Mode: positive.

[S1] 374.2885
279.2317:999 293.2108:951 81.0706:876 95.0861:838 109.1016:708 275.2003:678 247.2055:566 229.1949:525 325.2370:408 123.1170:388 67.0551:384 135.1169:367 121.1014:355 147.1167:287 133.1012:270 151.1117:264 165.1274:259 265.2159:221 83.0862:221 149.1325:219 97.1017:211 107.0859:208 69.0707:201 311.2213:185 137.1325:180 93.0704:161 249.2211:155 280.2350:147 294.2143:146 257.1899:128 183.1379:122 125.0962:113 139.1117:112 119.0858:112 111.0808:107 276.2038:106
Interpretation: Low-mass fragments fit 109.1016 C8H13+, 95.0861 C7H11+, 81.0706 C6H9+. No confident formula. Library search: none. RT 734 s.

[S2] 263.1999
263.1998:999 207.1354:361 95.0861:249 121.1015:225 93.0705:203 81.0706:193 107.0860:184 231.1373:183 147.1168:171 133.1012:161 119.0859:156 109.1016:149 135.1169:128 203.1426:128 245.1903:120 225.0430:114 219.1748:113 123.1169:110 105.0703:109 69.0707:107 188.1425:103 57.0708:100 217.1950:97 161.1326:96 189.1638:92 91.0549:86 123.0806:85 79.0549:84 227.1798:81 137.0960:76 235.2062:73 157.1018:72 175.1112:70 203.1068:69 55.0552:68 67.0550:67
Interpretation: Best ion formula, uncertain: C13H23N6+. The call may need more than this one scan. RT 735 s.

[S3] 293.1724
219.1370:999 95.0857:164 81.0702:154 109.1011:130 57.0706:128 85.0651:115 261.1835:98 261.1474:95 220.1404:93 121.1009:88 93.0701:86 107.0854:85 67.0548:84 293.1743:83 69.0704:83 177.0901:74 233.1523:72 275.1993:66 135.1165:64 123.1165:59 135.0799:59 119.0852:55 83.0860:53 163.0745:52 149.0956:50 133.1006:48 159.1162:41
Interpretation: Likely formula C15H26O4 ([M+Na]+, ion C15H26NaO4+). RT 731 s.

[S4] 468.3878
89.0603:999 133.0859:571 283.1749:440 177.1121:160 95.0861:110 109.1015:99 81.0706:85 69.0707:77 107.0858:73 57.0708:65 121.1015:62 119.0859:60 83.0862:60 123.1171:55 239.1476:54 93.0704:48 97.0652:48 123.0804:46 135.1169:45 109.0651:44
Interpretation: Likely formula C24H50O7 ([M+NH4]+, ion C24H54NO7+). RT 733 s.

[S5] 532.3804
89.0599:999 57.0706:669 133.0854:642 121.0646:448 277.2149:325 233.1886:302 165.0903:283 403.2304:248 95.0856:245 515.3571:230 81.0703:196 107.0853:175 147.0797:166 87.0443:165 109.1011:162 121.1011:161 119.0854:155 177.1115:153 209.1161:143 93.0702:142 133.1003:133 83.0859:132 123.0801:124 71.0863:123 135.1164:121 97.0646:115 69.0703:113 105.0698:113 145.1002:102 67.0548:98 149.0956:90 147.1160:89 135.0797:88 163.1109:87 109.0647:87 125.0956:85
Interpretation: Losses from the precursor: NH3 to 515.3571. Low-mass fragments fit 95.0856 C7H11+, 89.0599 C4H9O2+, 57.0706 C4H9+. Possible markers: 89.0599 (polyethylene glycol unit). No confident formula. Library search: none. RT 732 s.

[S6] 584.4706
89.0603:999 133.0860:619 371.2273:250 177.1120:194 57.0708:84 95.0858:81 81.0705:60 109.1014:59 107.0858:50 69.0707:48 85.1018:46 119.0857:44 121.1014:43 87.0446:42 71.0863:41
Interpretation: Low-mass fragments fit 95.0858 C7H11+, 89.0603 C4H9O2+, 57.0708 C4H9+. Possible markers: 89.0603 (polyethylene glycol unit). No confident formula. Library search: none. RT 734 s.

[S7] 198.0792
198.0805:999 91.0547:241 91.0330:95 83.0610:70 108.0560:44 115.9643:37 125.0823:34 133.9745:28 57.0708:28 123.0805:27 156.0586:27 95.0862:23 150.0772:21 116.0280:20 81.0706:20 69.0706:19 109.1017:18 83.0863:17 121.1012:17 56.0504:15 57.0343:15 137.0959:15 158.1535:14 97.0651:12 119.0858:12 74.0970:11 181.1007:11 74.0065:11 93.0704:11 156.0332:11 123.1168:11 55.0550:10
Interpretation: Low-mass fragments fit 108.0560 C5H6N3+, 91.0547 C7H7+, 83.0610 C4H7N2+. Possible markers: 91.0547 (benzyl or tropylium). No confident formula. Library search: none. RT 733 s.

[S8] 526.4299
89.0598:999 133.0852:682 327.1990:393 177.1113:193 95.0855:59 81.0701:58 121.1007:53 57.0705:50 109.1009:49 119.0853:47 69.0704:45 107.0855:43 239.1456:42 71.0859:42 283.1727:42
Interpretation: Likely formula C27H56O8 ([M+NH4]+, ion C27H60NO8+). RT 735 s.

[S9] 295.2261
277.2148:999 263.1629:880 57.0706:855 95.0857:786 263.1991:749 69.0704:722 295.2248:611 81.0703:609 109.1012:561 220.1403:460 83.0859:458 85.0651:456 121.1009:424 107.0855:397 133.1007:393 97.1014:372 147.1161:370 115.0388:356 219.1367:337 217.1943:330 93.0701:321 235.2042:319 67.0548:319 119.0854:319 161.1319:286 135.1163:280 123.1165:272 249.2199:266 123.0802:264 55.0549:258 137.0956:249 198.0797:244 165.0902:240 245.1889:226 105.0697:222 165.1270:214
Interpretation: Low-mass fragments fit 95.0857 C7H11+, 69.0704 C5H9+, 57.0706 C4H9+. No confident formula. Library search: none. RT 730 s.

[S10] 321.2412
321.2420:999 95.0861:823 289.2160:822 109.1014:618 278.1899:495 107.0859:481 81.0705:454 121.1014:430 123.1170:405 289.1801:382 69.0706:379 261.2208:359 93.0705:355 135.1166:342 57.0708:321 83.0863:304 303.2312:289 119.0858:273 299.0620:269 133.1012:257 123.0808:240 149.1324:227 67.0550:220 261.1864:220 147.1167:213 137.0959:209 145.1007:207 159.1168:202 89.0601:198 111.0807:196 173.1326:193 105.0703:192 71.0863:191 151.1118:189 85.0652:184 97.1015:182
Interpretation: Losses from the precursor: H2O to 303.2312, CH4O to 289.2160, C2H4O2 to 261.2208. Best ion formula, uncertain: C18H34NaO3+. The call may need more than this one scan. RT 733 s.
Chance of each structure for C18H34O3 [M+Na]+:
  27% FA 18:1+1O, CCCCCCCCC1OC1CCCCCCCC(=O)O
  73% none of these

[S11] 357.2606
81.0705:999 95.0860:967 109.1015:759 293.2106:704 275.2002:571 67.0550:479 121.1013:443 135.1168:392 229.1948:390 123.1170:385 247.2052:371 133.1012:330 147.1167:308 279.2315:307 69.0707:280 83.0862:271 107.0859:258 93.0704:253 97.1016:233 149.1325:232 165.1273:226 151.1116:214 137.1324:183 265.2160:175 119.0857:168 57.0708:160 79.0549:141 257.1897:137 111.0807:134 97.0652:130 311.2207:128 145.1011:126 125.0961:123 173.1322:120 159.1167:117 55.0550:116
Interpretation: Losses from the precursor: C2H6O to 311.2207. Low-mass fragments fit 109.1015 C8H13+, 95.0860 C7H11+, 81.0705 C6H9+. Candidate ion formulas, none certain: C27H33+ (score 0.09, explains 57%). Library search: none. RT 733 s.

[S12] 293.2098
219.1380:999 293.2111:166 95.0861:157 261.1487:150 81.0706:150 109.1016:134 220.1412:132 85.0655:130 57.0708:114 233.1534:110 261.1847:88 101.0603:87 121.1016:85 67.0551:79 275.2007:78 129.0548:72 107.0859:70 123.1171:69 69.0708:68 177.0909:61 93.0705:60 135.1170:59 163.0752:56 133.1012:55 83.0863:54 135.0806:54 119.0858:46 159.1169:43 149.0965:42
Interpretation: Low-mass fragments fit 109.1016 C8H13+, 95.0861 C7H11+, 81.0706 C6H9+. Candidate ion formulas, none certain: C16H30NaO3+ (score 0.13, explains 85%). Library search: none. RT 734 s.

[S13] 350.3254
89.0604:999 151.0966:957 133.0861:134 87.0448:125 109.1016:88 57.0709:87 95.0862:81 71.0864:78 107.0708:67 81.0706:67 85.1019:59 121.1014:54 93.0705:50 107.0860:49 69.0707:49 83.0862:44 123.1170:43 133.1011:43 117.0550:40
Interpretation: Tentatively 2-[2-(2-tridecoxyethoxy)ethoxy]ethanol, CCCCCCCCCCCCCOCCOCCOCCO or a related isomer (C19H40O4, [M+NH4]+). Likely class: Organooxygen compounds. RT 735 s.
Chance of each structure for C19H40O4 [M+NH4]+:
  33% 2-[2-(2-tridecoxyethoxy)ethoxy]ethanol, CCCCCCCCCCCCCOCCOCCOCCO
  67% none of these

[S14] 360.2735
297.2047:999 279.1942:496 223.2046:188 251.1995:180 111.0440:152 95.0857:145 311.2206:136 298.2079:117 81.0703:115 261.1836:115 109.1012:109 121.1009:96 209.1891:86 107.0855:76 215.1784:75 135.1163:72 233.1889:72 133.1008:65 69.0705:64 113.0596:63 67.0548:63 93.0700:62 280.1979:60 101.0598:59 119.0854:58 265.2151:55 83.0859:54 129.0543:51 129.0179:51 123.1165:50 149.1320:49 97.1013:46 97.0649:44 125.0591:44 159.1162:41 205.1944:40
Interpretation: Low-mass fragments fit 107.0855 C8H11+, 95.0857 C7H11+, 81.0703 C6H9+. No confident formula. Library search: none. RT 730 s.

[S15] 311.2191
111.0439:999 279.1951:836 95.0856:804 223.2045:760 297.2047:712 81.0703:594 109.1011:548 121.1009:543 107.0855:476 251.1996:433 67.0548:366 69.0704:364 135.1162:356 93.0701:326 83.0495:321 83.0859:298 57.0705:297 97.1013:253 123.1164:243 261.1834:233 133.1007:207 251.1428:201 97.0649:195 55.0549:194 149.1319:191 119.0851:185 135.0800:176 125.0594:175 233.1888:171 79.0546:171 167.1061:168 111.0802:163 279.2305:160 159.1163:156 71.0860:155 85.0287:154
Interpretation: Losses from the precursor: CH4O to 279.1951, C2H4O2 to 251.1996. Low-mass fragments fit 95.0856 C7H11+, 81.0703 C6H9+, 67.0548 C5H7+. No confident formula. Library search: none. RT 732 s.

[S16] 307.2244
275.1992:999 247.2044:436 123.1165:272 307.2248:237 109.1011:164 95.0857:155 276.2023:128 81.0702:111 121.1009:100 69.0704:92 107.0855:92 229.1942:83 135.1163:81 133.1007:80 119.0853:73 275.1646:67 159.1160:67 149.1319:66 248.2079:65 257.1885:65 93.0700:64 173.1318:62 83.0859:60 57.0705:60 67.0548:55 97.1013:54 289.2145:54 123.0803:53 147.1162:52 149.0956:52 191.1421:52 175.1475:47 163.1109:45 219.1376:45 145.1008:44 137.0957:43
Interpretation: Losses from the precursor: CH4O to 275.1992, C2H4O2 to 247.2044. Low-mass fragments fit 95.0857 C7H11+, 81.0702 C6H9+, 69.0704 C5H9+. Candidate ion formulas, none certain: C14H31N2O5+ (score 0.19, explains 48%). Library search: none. RT 731 s.

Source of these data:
Listed for the study as a whole: Synechococcus, environmental samples
Mass spectrometer: Q Exactive
Material: marine DOM
Method: Pos mode, MS2
Data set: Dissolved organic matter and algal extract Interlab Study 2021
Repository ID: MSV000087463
